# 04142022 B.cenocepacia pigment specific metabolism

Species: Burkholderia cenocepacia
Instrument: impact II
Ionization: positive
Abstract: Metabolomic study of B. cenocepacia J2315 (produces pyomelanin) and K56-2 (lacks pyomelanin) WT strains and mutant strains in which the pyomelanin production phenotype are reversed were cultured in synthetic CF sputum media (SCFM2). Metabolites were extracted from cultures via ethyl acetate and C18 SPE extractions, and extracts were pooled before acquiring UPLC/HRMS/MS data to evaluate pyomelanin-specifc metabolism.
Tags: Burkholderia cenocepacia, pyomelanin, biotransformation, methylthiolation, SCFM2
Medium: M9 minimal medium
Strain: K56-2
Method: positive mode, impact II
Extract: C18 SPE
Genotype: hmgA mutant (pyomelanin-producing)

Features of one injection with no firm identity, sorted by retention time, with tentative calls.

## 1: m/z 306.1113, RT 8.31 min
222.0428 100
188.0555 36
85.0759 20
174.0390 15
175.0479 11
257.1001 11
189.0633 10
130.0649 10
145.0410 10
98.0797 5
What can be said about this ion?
Low-mass fragments fit 130.0649 C9H8N+, 85.0759 C4H9N2+. Formula candidates: C14H17ClN5O+ (score 0.50, explains 79%); C11H20N3O5S+ (score 0.37, explains 88%). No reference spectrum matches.

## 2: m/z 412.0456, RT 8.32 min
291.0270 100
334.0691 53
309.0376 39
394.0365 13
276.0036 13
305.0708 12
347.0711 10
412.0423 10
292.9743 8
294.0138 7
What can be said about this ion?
Losses from the precursor: H2O to 394.0365. Formula candidates: C18H15NNaO7S+ (score 0.81, explains 94%). The first would be C18H15NO7S as [M+Na]+. If C18H15NNaO7S+: peaks explained: 394.0365 C18H13NNaO6S+, 334.0691 C17H13NNaO5+. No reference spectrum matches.

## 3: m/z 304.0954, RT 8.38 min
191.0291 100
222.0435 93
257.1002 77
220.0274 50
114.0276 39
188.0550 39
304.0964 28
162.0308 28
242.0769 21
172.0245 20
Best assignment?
Low-mass fragments fit 172.0245 C6H6NO5+. No formula scored well. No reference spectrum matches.

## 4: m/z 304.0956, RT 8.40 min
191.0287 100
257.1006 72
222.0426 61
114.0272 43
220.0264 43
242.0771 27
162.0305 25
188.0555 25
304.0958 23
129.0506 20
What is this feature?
No formula scored well. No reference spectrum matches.

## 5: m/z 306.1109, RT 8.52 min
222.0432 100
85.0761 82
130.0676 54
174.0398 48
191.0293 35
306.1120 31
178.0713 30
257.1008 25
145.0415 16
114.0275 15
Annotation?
Low-mass fragments fit 85.0761 C4H9N2+. Formula candidates: C11H20N3O5S+ (score 0.32, explains 71%). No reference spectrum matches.

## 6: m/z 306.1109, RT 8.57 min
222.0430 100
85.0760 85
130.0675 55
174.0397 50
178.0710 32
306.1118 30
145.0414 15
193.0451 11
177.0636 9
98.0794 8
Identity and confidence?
Low-mass fragments fit 85.0760 C4H9N2+. Formula candidates: C11H20N3O5S+ (score 0.34, explains 67%). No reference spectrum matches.

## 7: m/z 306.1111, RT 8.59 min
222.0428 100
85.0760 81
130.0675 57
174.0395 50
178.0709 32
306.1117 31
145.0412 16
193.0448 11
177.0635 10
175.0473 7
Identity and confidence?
Low-mass fragments fit 85.0760 C4H9N2+. Formula candidates: C11H20N3O5S+ (score 0.28, explains 62%). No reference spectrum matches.

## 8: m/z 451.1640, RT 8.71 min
451.1633 100 C19H33O8P2+ (precursor)
175.0151 99 C6H8O4P+
331.1291 35
83.0490 34 C5H7O+
117.0099 31
165.0305 27 C5H10O4P+
275.0676 19
395.0998 18 C15H25O8P2+ (loss of C4H8)
147.0204 17 C5H8O3P+
181.0261 15 C5H10O5P+
Best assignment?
Ion formula probably C19H33O8P2+. (p = 0.61)

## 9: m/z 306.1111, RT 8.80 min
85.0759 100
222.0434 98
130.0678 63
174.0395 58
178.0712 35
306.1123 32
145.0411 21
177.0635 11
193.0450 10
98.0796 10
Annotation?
Low-mass fragments fit 85.0759 C4H9N2+. Formula candidates: C11H20N3O5S+ (score 0.45, explains 76%). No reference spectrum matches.

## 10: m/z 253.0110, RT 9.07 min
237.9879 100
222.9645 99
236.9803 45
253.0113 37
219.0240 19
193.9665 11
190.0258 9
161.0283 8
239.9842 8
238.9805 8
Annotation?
Losses from the precursor: H2S to 219.0240. Formula candidates: C8H14O3PS2+ (score 0.24, explains 60%). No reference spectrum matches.

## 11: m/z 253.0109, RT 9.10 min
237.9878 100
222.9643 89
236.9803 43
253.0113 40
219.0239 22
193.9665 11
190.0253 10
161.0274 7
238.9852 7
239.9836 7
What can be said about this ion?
Losses from the precursor: H2S to 219.0239. Formula candidates: C8H14O3PS2+ (score 0.20, explains 59%); C6H9N2O7S+ (score 0.11, explains 63%). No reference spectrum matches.

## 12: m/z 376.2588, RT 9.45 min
376.2593 100 C21H34N3O3+ (precursor)
292.2015 19 C16H26N3O2+ (loss of C5H8O)
209.1285 18 C11H17N2O2+ (loss of C10H17NO)
302.1866 17 C17H24N3O2+ (loss of C4H10O)
293.1896 11
275.1747 10 C16H23N2O2+ (loss of C5H11NO)
218.1275 8 C12H16N3O+ (loss of C9H18O2)
125.0714 5 C6H9N2O+
What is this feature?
Tentatively CC(C)(C)C(=O)Nc1cc(NC(=O)C(C)(C)C)cc(NC(=O)C(C)(C)C)c1 (C21H33N3O3, [M+H]+). Likely class: Benzene and substituted derivatives. (p = 0.69).
Structure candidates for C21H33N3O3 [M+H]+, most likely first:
- CC(C)(C)C(=O)Nc1cc(NC(=O)C(C)(C)C)cc(NC(=O)C(C)(C)C)c1 (0.69)
- not listed (0.31)

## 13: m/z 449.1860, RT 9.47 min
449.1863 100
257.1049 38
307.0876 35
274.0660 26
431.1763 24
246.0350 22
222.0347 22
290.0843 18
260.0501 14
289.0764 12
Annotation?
Losses from the precursor: H2O to 431.1763. No formula scored well. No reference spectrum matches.

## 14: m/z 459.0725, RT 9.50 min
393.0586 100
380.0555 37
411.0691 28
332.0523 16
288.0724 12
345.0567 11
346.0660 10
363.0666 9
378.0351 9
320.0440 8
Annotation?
Losses from the precursor: CH4S to 411.0691. Formula candidates: C14H23N2O11S2+ (score 0.16, explains 96%). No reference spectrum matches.

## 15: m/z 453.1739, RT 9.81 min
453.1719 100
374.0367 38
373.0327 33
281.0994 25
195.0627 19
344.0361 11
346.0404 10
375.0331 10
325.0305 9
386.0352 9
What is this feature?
Ion C20H30NaO10+, likely [M+Na]+ of C20H30O10; structure open.

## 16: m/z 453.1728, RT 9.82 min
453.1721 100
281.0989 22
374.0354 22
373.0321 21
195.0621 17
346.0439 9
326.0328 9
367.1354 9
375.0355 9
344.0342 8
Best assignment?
Ion C20H30NaO10+, likely [M+Na]+ of C20H30O10; structure open.

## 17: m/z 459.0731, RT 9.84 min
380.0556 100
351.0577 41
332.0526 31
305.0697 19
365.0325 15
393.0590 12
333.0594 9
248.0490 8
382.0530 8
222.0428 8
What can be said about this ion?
Formula candidates: C14H23N2O11S2+ (score 0.10, explains 96%). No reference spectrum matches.

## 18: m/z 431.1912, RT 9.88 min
155.0699 100 C8H11O3+
69.0334 77 C4H5O+
241.1079 17 C12H17O5+ (loss of C8H14O5)
87.0437 16 C4H7O2+
259.1175 9 C12H19O6+ (loss of C8H12O4)
173.0811 8 C8H13O4+
156.0735 7
345.1546 5 C16H25O8+ (loss of C4H6O2)
Annotation?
Tentatively CC1CC(=O)OC(C)CC(=O)OC(C)CC(=O)OC(C)CC(=O)OC(C)CC(=O)O1 (C20H30O10, [M+H]+). Likely class: Carboxylic acids and derivatives. (p = 0.56).
Structure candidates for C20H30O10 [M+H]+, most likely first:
- CC1CC(=O)OC(C)CC(=O)OC(C)CC(=O)OC(C)CC(=O)OC(C)CC(=O)O1 (0.56)
- not listed (0.44)

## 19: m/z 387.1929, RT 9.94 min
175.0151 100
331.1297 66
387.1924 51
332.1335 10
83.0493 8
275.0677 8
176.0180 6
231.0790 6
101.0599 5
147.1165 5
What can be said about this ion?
Ion formula probably C21H27N2O5+. This scan alone may not settle the call.

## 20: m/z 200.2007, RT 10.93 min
200.2007 100 C12H26NO+ (precursor)
88.0759 7 C4H10NO+ (loss of C8H16)
123.0911 6
102.0914 5 C5H12NO+ (loss of C7H14)
116.1073 3 C6H14NO+ (loss of C6H12)
74.0604 2 C3H8NO+ (loss of C9H18)
95.0602 2
127.0860 2
Which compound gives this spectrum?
Likely Dodecanamide, CCCCCCCCCCCC(N)=O or a close isomer (C12H25NO, [M+H]+). Likely class: Fatty Acyls. (p = 0.75).
Structure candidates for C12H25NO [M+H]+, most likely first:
- Dodecanamide, CCCCCCCCCCCC(N)=O (0.75)
- not listed (0.25)

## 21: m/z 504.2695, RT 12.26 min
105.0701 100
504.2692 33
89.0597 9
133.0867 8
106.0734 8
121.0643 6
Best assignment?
Low-mass fragments fit 105.0701 C8H9+, 89.0597 C4H9O2+. No formula scored well. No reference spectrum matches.

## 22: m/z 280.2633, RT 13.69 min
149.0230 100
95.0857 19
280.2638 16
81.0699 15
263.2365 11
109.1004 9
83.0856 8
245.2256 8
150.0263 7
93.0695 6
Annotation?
Ion formula probably C18H34NO+. Much of the strong signal is not assigned to this ion.

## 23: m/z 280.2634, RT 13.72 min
149.0231 100
95.0852 37 C7H11+ (loss of C11H23NO)
280.2633 37 C18H34NO+ (precursor)
81.0700 33 C6H9+ (loss of C12H25NO)
263.2369 30 C18H31O+ (loss of NH3)
245.2262 22 C18H29+ (loss of H2O + NH3)
109.1013 21 C8H13+ (loss of C10H21NO)
83.0853 15 C6H11+ (loss of C12H23NO)
150.0258 13
93.0697 10 C7H9+ (loss of C11H25NO)
Best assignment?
Ion formula C18H34NO+; adduct and structure open. (p = 0.97)

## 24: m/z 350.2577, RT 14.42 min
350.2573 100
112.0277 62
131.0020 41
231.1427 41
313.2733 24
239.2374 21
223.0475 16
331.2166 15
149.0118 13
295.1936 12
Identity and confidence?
No formula scored well. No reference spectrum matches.

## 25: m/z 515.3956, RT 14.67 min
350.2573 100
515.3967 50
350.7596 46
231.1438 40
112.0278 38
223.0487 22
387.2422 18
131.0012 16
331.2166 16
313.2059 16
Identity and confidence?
No formula scored well. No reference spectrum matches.

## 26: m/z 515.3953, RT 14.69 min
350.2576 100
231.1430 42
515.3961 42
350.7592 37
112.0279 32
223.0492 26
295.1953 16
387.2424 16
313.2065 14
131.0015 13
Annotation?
No formula scored well. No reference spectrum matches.

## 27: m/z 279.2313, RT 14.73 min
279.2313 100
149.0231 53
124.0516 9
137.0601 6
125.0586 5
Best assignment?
Ion formula probably C18H31O2+. This scan alone may not settle the call.

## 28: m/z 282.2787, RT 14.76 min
282.2787 100 C18H36NO+ (precursor)
83.0853 24 C6H11+ (loss of C12H25NO)
280.2356 18
265.2515 17 C18H33O+ (loss of NH3)
247.2419 15 C18H31+ (loss of H2O + NH3)
97.1015 13 C7H13+ (loss of C11H23NO)
95.0850 12 C7H11+ (loss of C11H25NO)
100.0754 10 C5H10NO+ (loss of C13H26)
97.0652 10 C6H9O+ (loss of C12H27N)
109.1000 8 C8H13+ (loss of C10H23NO)
What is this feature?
Ion C18H36NO+, likely [M+H]+ of C18H35NO; structure open. Likely class: Fatty Acyls. (p = 0.77)

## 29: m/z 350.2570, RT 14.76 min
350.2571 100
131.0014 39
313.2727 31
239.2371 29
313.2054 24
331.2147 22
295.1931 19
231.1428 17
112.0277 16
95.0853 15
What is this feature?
Low-mass fragments fit 95.0853 C7H11+. No formula scored well. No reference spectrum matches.

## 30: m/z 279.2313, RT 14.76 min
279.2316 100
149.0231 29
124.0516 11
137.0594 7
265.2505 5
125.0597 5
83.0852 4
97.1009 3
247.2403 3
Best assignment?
Ion formula probably C18H31O2+. This scan alone may not settle the call.

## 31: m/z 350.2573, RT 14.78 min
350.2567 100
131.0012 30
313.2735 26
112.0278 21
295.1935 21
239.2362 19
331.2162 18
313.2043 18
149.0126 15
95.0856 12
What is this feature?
Low-mass fragments fit 95.0856 C7H11+. No formula scored well. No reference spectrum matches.

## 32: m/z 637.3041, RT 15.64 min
637.3038 100 C33H51O8P2+ (precursor)
337.0228 65 C11H15O8P2+
393.0860 44 C15H23O8P2+
581.2423 24 C29H43O8P2+ (loss of C4H8)
147.1163 20 C11H15+
525.1801 17 C25H35O8P2+ (loss of C8H16)
239.0460 10 C11H12O4P+
582.2451 7
469.1176 7 C21H27O8P2+ (loss of C12H24)
338.0263 7
What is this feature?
Ion formula probably C33H51O8P2+. (p = 0.58).
Structure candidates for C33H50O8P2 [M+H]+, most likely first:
- CC(C)(C)c1ccc(OP2(=O)OCC3(CO2)COP(=O)(Oc2ccc(C(C)(C)C)cc2C(C)(C)C)OC3)c(C(C)(C)C)c1 (0.47)
- not listed (0.53)

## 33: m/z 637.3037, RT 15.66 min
637.3043 100 C33H51O8P2+ (precursor)
337.0230 71 C11H15O8P2+
393.0858 46 C15H23O8P2+
581.2417 28 C29H43O8P2+ (loss of C4H8)
147.1163 19 C11H15+
525.1794 18 C25H35O8P2+ (loss of C8H16)
239.0462 12 C11H12O4P+
469.1173 8 C21H27O8P2+ (loss of C12H24)
582.2459 8
394.0890 8
Identity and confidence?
Ion formula probably C33H51O8P2+. (p = 0.58).
Structure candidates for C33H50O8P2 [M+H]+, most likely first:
- CC(C)(C)c1ccc(OP2(=O)OCC3(CO2)COP(=O)(Oc2ccc(C(C)(C)C)cc2C(C)(C)C)OC3)c(C(C)(C)C)c1 (0.47)
- not listed (0.53)

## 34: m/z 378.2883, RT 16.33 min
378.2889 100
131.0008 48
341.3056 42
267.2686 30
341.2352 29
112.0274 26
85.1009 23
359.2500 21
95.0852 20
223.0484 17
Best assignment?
Low-mass fragments fit 95.0852 C7H11+, 85.1009 C6H13+. No formula scored well. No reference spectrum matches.
